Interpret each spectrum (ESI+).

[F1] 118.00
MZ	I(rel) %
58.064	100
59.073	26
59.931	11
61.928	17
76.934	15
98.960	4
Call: Likely inorganic or metal-containing ion. A better scan would help confirm this. Estimated probability 0.78. RT = 18.1 min

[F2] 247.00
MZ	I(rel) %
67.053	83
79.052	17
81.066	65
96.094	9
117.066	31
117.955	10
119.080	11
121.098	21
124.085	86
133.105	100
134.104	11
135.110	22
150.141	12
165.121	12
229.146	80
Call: Likely inorganic or metal-containing ion. A better scan would help confirm this. Estimated probability 0.78. RT = 18.1 min

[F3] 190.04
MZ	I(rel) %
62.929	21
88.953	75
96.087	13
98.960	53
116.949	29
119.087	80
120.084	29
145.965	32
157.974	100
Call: Likely inorganic or metal-containing ion. A better scan would help confirm this. Estimated probability 0.78. RT = 18.1 min

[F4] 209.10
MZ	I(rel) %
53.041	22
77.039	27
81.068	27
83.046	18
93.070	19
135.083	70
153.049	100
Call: Likely inorganic or metal-containing ion. A better scan would help confirm this. Estimated probability 0.78. RT = 18.1 min

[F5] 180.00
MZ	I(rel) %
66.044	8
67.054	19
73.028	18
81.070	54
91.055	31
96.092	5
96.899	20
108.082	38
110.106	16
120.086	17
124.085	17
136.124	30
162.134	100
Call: No confident formula. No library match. RT = 18.1 min

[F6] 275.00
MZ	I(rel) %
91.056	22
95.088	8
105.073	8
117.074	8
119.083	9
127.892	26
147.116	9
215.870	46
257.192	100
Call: Likely inorganic or metal-containing ion. A better scan would help confirm this. Estimated probability 0.78. RT = 18.1 min

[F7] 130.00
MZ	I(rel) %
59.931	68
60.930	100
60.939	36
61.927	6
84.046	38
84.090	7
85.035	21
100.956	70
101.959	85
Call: Likely inorganic or metal-containing ion. Estimated probability 0.80. RT = 18.1 min

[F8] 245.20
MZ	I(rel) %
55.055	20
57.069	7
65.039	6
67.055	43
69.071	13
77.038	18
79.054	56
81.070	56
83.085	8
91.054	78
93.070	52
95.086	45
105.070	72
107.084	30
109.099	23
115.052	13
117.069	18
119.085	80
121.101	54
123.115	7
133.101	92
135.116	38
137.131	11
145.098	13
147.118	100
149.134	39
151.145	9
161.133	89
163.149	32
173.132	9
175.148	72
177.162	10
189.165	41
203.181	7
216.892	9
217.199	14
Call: Likely inorganic or metal-containing ion. A better scan would help confirm this. Estimated probability 0.78. RT = 18.1 min

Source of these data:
Source: Mus musculus
Mass spectrometer: ABI Sciex 5600 TripleTOF
This injection: genotype: Ahr knockout (Ahr-/-); material: serum; treatment: none (chow diet); chromatography: Reversed phase; ACQUITY UPLC BEH C18 (100 x 2.1mm,1.7um)
Title: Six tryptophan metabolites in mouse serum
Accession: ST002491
